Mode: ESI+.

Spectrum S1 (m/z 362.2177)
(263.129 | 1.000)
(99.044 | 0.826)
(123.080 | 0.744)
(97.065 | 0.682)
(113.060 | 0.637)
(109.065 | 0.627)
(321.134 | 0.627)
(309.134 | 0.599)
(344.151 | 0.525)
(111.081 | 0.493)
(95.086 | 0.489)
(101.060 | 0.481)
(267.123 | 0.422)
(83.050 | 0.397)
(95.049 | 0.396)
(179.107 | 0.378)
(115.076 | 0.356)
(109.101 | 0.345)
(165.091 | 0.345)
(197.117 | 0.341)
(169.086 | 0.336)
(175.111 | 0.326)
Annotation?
Ion formula probably C17H32NO7+. Retention time: 304 s.
Fragment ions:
  83.050: C5H7O+
  95.049: C6H7O+
  95.086: C7H11+
  97.065: C6H9O+
  99.044: C5H7O2+
  101.060: C5H9O2+
  109.065: C7H9O+
  109.101: C8H13+
  111.081: C7H11O+
  113.060: C6H9O2+
  115.076: C6H11O2+
  165.091: C10H13O2+
  169.086: C9H13O3+
  179.107: C11H15O2+
  197.117: C11H17O3+
  263.129: C15H19O4+
  267.123: C14H19O5+

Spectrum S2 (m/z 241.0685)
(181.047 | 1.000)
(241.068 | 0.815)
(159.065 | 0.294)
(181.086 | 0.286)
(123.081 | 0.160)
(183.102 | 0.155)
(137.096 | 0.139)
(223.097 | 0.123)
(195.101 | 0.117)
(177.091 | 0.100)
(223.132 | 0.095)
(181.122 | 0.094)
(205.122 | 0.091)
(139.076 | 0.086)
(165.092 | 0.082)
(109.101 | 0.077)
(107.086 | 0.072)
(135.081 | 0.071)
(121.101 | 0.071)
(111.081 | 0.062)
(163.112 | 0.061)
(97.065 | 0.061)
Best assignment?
Tentatively triacetin, CC(=O)OCC(COC(C)=O)OC(C)=O (C9H14O6, [M+Na]+). Retention time: 301 s.
Chance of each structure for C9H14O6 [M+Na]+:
  triacetin, CC(=O)OCC(COC(C)=O)OC(C)=O 0.57
  3-acetyloxy-2-(acetyloxymethyl)-2-methylpropanoic acid, CC(=O)OCC(C)(COC(C)=O)C(=O)O 0.03
  something else 0.40
Fragment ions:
  97.065: C6H9O+
  111.081: C7H11O+
  139.076: C8H11O2+
  159.065: C7H11O4+
  181.047: C7H10NaO4+
  241.068: C9H14NaO6+ precursor

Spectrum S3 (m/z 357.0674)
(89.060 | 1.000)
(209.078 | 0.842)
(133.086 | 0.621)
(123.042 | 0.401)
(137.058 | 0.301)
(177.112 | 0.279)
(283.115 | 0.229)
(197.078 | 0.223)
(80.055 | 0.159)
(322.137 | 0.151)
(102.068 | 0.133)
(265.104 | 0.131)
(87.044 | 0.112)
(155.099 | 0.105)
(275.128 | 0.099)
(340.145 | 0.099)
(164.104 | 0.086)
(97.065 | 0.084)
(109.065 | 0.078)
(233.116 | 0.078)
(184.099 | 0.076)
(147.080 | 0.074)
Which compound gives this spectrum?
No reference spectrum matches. No formula scored well. By mass alone: 133.086 C6H13O3+, 109.065 C7H9O+, 97.065 C6H9O+, 89.060 C4H9O2+, 87.044 C4H7O2+. Often a marker: 133.086 (polyethylene glycol unit), 89.060 (polyethylene glycol unit); isomers are possible. Retention time: 295 s.

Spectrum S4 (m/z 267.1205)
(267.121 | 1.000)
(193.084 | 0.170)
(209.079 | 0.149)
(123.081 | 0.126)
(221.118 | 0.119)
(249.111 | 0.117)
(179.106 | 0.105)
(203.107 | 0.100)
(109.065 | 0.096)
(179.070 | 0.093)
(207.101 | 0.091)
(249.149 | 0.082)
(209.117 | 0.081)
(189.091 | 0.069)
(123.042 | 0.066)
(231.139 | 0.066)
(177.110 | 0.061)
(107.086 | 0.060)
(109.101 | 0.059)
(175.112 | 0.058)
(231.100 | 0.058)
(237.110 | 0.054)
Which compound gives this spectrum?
Ion formula probably C12H20NaO5+. Retention time: 321 s.
Fragment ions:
  107.086: C8H11+
  109.065: C7H9O+
  109.101: C8H13+
  123.042: C5H8NaO2+
  175.112: C12H15O+
  179.070: C10H11O3+
  189.091: C12H13O2+
  193.084: C9H14NaO3+
  207.101: C12H15O3+
  209.079: C9H14NaO4+
  209.117: C12H17O3+
  237.110: C11H18NaO4+
  267.121: C12H20NaO5+ precursor

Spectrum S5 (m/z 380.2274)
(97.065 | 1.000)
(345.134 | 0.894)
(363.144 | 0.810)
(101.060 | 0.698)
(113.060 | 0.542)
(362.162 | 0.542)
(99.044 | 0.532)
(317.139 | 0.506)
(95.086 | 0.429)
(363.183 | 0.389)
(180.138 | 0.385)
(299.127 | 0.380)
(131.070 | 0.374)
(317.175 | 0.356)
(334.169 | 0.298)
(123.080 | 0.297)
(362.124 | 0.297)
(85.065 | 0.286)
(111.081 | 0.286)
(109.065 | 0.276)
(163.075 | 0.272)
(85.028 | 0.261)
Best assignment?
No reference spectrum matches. No formula scored well. By mass alone: 113.060 C6H9O2+, 111.081 C7H11O+, 109.065 C7H9O+, 101.060 C5H9O2+, 99.044 C5H7O2+, 97.065 C6H9O+, 95.086 C7H11+, 85.065 C5H9O+, 85.028 C4H5O2+. Retention time: 298 s.

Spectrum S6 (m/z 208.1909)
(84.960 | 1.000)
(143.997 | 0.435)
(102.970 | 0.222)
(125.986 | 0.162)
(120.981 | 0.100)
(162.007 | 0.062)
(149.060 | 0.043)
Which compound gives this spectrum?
Ion formula probably C10H26NO3+. The call may need more than this one scan. Much of the strong signal is not assigned to this ion. Retention time: 296 s.

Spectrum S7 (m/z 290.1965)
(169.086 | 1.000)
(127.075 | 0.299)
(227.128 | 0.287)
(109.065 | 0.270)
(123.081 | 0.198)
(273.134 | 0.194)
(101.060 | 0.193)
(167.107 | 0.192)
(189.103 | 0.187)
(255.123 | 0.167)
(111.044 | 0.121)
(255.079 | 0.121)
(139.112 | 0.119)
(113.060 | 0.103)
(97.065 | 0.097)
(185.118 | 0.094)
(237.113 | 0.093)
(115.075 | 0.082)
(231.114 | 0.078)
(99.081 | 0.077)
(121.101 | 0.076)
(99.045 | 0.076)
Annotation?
Ion formula probably C14H28NO5+. Retention time: 317 s.

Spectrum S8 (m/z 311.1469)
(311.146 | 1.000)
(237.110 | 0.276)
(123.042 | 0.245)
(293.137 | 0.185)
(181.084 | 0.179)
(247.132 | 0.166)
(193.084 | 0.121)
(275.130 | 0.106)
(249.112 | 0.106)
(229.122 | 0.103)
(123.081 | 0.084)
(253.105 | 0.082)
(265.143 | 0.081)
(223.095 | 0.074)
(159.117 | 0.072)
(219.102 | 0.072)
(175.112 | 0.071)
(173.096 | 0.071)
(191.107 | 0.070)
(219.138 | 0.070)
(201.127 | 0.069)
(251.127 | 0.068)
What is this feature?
Ion formula probably C14H24NaO6+. Retention time: 304 s.
Fragment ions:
  123.042: C5H8NaO2+
  159.117: C12H15+
  173.096: C12H13O+
  175.112: C12H15O+
  181.084: C8H14NaO3+
  191.107: C12H15O2+
  193.084: C9H14NaO3+
  219.102: C13H15O3+
  219.138: C14H19O2+
  237.110: C11H18NaO4+
  251.127: C14H19O4+
  253.105: C11H18NaO5+
  311.146: C14H24NaO6+ precursor

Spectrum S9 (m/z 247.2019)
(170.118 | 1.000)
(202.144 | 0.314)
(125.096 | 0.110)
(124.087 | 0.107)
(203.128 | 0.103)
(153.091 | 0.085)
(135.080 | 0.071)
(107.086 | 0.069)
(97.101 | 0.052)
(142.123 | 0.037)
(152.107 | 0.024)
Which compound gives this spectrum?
Ion formula probably C12H27N2O3+. Retention time: 336 s.
Fragment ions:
  97.101: C7H13+
  107.086: C8H11+
  125.096: C8H13O+
  135.080: C9H11O+
  170.118: C9H16NO2+
  202.144: C10H20NO3+

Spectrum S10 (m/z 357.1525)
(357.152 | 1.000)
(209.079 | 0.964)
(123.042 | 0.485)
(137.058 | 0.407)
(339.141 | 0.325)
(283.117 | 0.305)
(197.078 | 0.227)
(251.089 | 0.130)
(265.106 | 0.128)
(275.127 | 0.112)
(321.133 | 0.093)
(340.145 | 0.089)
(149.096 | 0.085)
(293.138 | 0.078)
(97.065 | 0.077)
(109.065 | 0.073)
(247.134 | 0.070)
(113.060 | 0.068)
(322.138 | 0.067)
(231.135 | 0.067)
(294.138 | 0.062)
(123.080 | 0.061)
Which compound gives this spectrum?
Ion formula probably C15H26NaO8+. Retention time: 303 s.
Fragment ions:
  97.065: C6H9O+
  109.065: C7H9O+
  113.060: C6H9O2+
  123.042: C5H8NaO2+
  137.058: C6H10NaO2+
  149.096: C10H13O+
  197.078: C8H14NaO4+
  209.079: C9H14NaO4+
  231.135: C13H20NaO2+
  251.089: C11H16NaO5+
  265.106: C12H18NaO5+
  283.117: C12H20NaO6+
  339.141: C15H24NaO7+
  357.152: C15H26NaO8+ precursor

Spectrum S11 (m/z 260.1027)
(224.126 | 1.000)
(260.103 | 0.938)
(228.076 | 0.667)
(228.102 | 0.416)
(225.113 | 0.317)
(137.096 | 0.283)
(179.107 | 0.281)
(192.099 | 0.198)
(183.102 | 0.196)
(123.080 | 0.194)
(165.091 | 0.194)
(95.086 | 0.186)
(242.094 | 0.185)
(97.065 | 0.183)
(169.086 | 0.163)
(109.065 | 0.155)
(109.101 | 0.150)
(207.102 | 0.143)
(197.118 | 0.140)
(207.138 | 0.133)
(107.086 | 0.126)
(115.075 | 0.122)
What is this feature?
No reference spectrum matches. No formula scored well. Neutral losses: CH4O to 228.076, HCl to 224.126. By mass alone: 137.096 C9H13O+, 115.075 C6H11O2+, 109.101 C8H13+, 109.065 C7H9O+, 107.086 C8H11+, 97.065 C6H9O+, 95.086 C7H11+. Retention time: 292 s.

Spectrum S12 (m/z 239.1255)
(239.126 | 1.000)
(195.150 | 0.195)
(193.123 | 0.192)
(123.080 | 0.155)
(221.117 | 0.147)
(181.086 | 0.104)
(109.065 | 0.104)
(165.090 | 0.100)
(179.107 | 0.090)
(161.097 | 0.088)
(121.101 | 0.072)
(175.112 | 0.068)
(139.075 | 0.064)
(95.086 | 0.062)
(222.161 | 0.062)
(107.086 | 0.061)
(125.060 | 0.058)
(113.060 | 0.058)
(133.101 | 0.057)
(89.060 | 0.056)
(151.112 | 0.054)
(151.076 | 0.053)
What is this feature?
Ion C11H20NaO4+, likely [M+Na]+ of C11H20O4; structure open. A better scan would help confirm this. Retention time: 337 s.
Fragment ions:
  89.060: C4H9O2+
  95.086: C7H11+
  107.086: C8H11+
  109.065: C7H9O+
  113.060: C6H9O2+
  121.101: C9H13+
  125.060: C7H9O2+
  133.101: C10H13+
  139.075: C8H11O2+
  151.076: C9H11O2+
  151.112: C10H15O+
  161.097: C11H13O+
  165.090: C8H14NaO2+
  179.107: C11H15O2+
  239.126: C11H20NaO4+ precursor

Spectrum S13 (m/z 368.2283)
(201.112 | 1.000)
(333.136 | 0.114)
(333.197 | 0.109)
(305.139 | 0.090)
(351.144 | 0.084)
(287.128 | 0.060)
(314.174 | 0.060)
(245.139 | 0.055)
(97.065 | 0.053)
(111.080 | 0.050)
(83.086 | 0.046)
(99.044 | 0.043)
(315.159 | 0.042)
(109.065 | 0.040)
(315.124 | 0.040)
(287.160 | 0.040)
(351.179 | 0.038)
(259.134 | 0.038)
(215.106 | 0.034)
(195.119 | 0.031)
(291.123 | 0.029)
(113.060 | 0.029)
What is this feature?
Ion formula probably C16H34NO8+. Retention time: 333 s.
Fragment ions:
  83.086: C6H11+
  97.065: C6H9O+
  99.044: C5H7O2+
  109.065: C7H9O+
  111.080: C7H11O+
  201.112: C10H17O4+

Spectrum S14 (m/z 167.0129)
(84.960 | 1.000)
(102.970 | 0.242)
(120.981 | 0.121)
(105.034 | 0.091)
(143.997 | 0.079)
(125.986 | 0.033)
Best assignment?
Likely inorganic or metal-containing ion. Retention time: 316 s.

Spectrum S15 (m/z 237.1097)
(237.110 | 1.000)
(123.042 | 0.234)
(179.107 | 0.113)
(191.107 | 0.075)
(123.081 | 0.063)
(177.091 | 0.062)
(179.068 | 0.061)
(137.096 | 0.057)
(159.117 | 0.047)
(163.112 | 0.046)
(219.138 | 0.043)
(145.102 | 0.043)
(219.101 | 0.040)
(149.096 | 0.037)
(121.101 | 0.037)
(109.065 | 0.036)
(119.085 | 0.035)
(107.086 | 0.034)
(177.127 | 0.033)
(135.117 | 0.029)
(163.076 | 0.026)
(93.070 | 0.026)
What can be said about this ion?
Ion C11H18NaO4+, likely [M+Na]+ of C11H18O4; structure open. Retention time: 353 s.
Fragment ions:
  93.070: C7H9+
  107.086: C8H11+
  109.065: C7H9O+
  119.085: C9H11+
  121.101: C9H13+
  123.042: C5H8NaO2+
  135.117: C10H15+
  137.096: C9H13O+
  145.102: C11H13+
  149.096: C10H13O+
  163.076: C10H11O2+
  163.112: C11H15O+
  177.091: C11H13O2+
  179.068: C8H12NaO3+
  179.107: C11H15O2+
  237.110: C11H18NaO4+ precursor

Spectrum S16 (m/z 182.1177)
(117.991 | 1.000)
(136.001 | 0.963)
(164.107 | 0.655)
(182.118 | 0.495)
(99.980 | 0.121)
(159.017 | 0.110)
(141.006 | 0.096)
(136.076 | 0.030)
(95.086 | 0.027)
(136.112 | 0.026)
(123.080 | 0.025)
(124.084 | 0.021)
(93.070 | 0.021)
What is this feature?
Ion C10H16NO2+, likely [M+H]+ of C10H15NO2; structure open. Much of the strong signal is not assigned to this ion. Retention time: 303 s.

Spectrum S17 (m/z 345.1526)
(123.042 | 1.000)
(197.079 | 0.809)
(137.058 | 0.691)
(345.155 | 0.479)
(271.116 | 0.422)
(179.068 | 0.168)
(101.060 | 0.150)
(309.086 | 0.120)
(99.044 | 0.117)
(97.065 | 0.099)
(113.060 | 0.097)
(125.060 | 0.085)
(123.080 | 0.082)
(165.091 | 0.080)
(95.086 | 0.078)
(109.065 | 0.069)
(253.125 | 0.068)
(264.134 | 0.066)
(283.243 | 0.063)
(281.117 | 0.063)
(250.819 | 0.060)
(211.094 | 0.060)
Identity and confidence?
Ion C14H26NaO8+, likely [M+Na]+ of C14H26O8; structure open. Retention time: 312 s.
Fragment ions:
  95.086: C7H11+
  97.065: C6H9O+
  99.044: C5H7O2+
  101.060: C5H9O2+
  109.065: C7H9O+
  113.060: C6H9O2+
  123.042: C5H8NaO2+
  125.060: C7H9O2+
  137.058: C6H10NaO2+
  165.091: C10H13O2+
  179.068: C8H12NaO3+
  197.079: C8H14NaO4+
  211.094: C9H16NaO4+
  271.116: C11H20NaO6+
  345.155: C14H26NaO8+ precursor

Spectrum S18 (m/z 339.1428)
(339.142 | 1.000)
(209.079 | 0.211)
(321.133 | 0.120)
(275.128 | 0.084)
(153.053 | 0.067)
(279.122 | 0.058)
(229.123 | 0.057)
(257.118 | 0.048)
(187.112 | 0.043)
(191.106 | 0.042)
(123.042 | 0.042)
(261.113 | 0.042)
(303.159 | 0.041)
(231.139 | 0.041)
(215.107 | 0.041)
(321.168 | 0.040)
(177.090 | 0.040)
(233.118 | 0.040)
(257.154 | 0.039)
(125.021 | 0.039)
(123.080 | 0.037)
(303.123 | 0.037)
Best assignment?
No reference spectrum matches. No formula scored well. Neutral losses: 2 H2O to 303.123, C2H4O2 to 279.122, C6H10O5 to 177.090. Retention time: 315 s.

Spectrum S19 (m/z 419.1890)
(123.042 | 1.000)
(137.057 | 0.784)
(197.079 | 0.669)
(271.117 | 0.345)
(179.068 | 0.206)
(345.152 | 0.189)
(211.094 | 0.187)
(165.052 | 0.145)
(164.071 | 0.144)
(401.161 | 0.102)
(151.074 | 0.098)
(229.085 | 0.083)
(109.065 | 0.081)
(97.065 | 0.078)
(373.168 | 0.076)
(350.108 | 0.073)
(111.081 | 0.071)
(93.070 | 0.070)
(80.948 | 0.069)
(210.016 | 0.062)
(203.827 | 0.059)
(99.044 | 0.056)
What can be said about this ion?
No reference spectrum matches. No formula scored well. By mass alone: 111.081 C7H11O+, 109.065 C7H9O+, 99.044 C5H7O2+, 97.065 C6H9O+, 93.070 C7H9+. Retention time: 339 s.

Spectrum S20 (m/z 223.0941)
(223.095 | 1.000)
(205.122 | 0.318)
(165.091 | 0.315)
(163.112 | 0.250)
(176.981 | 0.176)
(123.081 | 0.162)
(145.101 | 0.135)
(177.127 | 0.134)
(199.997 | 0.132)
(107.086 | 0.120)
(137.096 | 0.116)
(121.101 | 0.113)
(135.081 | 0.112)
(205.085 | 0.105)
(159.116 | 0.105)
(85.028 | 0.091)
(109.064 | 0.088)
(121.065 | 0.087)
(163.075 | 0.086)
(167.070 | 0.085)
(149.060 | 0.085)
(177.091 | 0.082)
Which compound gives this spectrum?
Ion formula probably C10H16NaO4+. Retention time: 315 s.
Fragment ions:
  85.028: C4H5O2+
  107.086: C8H11+
  109.064: C7H9O+
  121.065: C8H9O+
  121.101: C9H13+
  135.081: C9H11O+
  137.096: C9H13O+
  149.060: C9H9O2+
  163.075: C10H11O2+
  165.091: C10H13O2+
  167.070: C9H11O3+
  223.095: C10H16NaO4+ precursor

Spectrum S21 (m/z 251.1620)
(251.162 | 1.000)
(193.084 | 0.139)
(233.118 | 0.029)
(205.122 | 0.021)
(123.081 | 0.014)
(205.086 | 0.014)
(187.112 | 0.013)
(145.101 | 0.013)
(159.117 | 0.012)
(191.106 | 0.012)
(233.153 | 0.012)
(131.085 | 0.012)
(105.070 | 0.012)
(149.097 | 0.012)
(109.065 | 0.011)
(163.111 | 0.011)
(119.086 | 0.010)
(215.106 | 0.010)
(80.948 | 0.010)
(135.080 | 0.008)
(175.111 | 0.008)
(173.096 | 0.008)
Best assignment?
Ion formula probably C13H24NaO3+. Retention time: 343 s.
Chance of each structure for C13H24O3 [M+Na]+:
  7-methoxydodec-4(E)-enoic acid, CCCCCC(CC=CCCC(=O)O)OC 0.04
  8-oxotridecanoic acid, CCCCCC(=O)CCCCCCC(=O)O 0.03
  CCCCCC(=O)CCCCCC(=O)OC 0.03
  something else 0.90
Fragment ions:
  105.070: C8H9+
  109.065: C7H9O+
  119.086: C9H11+
  131.085: C10H11+
  135.080: C9H11O+
  145.101: C11H13+
  149.097: C10H13O+
  159.117: C12H15+
  163.111: C11H15O+
  193.084: C9H14NaO3+
  251.162: C13H24NaO3+ precursor

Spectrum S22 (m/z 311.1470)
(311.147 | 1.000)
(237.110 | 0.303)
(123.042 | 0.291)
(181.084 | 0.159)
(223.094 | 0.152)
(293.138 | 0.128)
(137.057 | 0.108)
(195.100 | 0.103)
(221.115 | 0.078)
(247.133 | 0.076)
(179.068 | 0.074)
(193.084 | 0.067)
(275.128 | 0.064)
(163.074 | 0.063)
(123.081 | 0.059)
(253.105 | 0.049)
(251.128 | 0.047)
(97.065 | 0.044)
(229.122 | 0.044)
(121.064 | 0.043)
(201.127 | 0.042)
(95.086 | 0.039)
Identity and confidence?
Ion formula probably C14H24NaO6+. Retention time: 338 s.
Fragment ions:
  95.086: C7H11+
  97.065: C6H9O+
  121.064: C6H10NaO+
  123.042: C5H8NaO2+
  137.057: C6H10NaO2+
  179.068: C8H12NaO3+
  181.084: C8H14NaO3+
  193.084: C9H14NaO3+
  195.100: C9H16NaO3+
  221.115: C11H18NaO3+
  223.094: C10H16NaO4+
  237.110: C11H18NaO4+
  251.128: C14H19O4+
  253.105: C11H18NaO5+
  311.147: C14H24NaO6+ precursor

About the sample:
Source given for the study: environmental samples
MS platform: Q Exactive
Extract: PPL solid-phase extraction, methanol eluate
Time: initial
Material: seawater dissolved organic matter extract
Setting: dark incubation experiment
Dataset: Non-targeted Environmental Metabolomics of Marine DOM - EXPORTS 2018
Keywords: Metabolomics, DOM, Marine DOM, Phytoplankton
